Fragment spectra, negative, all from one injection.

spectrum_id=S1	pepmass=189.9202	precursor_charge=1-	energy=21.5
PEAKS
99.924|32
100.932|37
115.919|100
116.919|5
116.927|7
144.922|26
Reads as inorganic or metal-containing ion. (p = 0.80). Elutes at 4.6 min.

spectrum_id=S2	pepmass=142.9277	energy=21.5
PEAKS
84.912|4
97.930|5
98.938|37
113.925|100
Reads as inorganic or metal-containing ion. This scan alone may not settle the call. (p = 0.78). Elutes at 4.6 min.

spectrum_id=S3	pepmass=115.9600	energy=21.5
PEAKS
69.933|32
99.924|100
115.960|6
Reads as inorganic or metal-containing ion. This scan alone may not settle the call. (p = 0.78) The spectrum may be mixed. Elutes at 4.6 min.

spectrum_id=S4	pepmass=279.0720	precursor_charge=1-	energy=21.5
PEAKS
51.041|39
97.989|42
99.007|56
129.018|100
Composition C10H15O9-; not identified further. This scan alone may not settle the call. Elutes at 4.6 min.

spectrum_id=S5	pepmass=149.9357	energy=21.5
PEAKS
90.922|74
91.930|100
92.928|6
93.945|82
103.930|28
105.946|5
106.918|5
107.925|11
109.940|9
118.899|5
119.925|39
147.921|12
Reads as inorganic or metal-containing ion. (p = 0.80). Elutes at 4.7 min.

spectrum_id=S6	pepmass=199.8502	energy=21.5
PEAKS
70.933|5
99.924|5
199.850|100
Reads as inorganic or metal-containing ion. This scan alone may not settle the call. (p = 0.78). Elutes at 4.7 min.

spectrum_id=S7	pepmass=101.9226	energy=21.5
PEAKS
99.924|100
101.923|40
Reads as inorganic or metal-containing ion. This scan alone may not settle the call. (p = 0.78) The spectrum may be mixed. Elutes at 4.7 min.

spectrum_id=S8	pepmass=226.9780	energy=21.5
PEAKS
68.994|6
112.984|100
Reads as inorganic or metal-containing ion. This scan alone may not settle the call. (p = 0.78). Elutes at 4.7 min.

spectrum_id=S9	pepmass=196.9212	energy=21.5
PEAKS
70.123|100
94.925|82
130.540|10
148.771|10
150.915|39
Reads as inorganic or metal-containing ion. This scan alone may not settle the call. (p = 0.78). Elutes at 4.7 min.

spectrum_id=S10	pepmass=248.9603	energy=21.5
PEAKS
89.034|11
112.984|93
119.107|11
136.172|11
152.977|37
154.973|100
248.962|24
Reads as inorganic or metal-containing ion. (p = 0.80). Elutes at 4.7 min.

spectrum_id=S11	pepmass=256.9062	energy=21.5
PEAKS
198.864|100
Reads as inorganic or metal-containing ion. (p = 0.65). Elutes at 4.7 min.

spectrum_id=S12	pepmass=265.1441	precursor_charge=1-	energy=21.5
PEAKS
79.882|3
167.812|3
208.074|6 <C11H12O4-•>
265.145|100 <C15H21O4- (precursor)>
Ion formula probably C15H21O4-. This scan alone may not settle the call. (p = 0.80). Elutes at 4.7 min.

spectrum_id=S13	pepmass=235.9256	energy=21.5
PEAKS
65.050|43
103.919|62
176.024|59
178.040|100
Reads as inorganic or metal-containing ion. This scan alone may not settle the call. (p = 0.78). Elutes at 4.8 min.

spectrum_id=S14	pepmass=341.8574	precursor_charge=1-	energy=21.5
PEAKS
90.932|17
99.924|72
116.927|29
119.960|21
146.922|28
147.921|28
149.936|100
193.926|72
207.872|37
Reads as inorganic or metal-containing ion. (p = 0.80). Elutes at 4.8 min.

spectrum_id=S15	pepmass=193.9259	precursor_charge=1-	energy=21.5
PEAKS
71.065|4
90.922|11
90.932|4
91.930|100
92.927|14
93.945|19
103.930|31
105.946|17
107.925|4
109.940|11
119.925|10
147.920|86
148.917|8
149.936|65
Reads as inorganic or metal-containing ion. (p = 0.80). Elutes at 4.8 min.

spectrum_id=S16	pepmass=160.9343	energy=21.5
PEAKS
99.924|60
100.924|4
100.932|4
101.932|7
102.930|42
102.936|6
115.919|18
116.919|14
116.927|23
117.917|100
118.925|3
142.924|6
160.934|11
Reads as inorganic or metal-containing ion. (p = 0.80) The spectrum may be mixed. Elutes at 4.8 min.

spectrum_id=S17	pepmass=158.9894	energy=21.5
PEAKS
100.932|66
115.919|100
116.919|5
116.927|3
Reads as inorganic or metal-containing ion. (p = 0.80) The spectrum may be mixed. Elutes at 4.8 min.

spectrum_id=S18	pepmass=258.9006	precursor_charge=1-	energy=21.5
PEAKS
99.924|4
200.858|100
Reads as inorganic or metal-containing ion. This scan alone may not settle the call. (p = 0.78). Elutes at 4.8 min.

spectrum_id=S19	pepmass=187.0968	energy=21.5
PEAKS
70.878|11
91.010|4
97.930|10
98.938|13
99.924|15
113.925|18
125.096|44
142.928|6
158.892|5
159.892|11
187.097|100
Reads as inorganic or metal-containing ion. This scan alone may not settle the call. (p = 0.78). Elutes at 4.8 min.

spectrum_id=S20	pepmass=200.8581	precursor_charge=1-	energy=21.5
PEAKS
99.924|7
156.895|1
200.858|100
Reads as inorganic or metal-containing ion. This scan alone may not settle the call. (p = 0.78). Elutes at 4.8 min.

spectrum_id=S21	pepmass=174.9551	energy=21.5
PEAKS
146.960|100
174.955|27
Reads as inorganic or metal-containing ion. (p = 0.80). Elutes at 4.9 min.

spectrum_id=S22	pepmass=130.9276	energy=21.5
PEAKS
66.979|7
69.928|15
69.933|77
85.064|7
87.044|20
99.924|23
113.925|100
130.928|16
Reads as inorganic or metal-containing ion. (p = 0.80). Elutes at 4.9 min.

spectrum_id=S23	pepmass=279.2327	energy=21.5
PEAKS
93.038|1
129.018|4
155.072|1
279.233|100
Ion formula probably C18H31O2-. This scan alone may not settle the call. Elutes at 4.9 min.

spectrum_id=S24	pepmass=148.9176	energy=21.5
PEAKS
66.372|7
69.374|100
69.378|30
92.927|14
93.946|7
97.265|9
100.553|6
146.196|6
Reads as inorganic or metal-containing ion. This scan alone may not settle the call. (p = 0.78). Elutes at 4.9 min.

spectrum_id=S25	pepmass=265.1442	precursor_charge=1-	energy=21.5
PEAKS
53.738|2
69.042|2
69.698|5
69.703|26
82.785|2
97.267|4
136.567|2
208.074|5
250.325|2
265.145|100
Composition C15H21O4-; not identified further. This scan alone may not settle the call. Elutes at 4.9 min.

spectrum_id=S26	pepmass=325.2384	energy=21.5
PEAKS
53.752|8
70.357|45
70.361|23
97.265|11
119.256|8
279.232|100 <C18H31O2- (loss of CH2O2)>
Ion formula probably C19H33O4-. This scan alone may not settle the call. (p = 0.90). Elutes at 4.9 min.

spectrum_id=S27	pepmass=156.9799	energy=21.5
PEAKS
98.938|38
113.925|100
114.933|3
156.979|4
Reads as inorganic or metal-containing ion. (p = 0.80). Elutes at 4.9 min.

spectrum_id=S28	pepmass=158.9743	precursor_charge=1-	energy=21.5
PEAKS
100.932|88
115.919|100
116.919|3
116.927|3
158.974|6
Reads as inorganic or metal-containing ion. (p = 0.80). Elutes at 4.9 min.

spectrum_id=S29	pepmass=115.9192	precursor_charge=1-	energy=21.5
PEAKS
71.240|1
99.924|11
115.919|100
Reads as inorganic or metal-containing ion. This scan alone may not settle the call. (p = 0.78). Elutes at 4.9 min.

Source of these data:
Sample origin: Solanum lycopersicum
MS platform: Thermo Q Exactive Plus Orbitrap
Run details: treatment: hypoxia (48 h waterlogging); material: roots; strain: Moneymaker; extract: isopropanol/chloroform/methanol lipid extraction; method: C30 reversed phase, negative mode
Project: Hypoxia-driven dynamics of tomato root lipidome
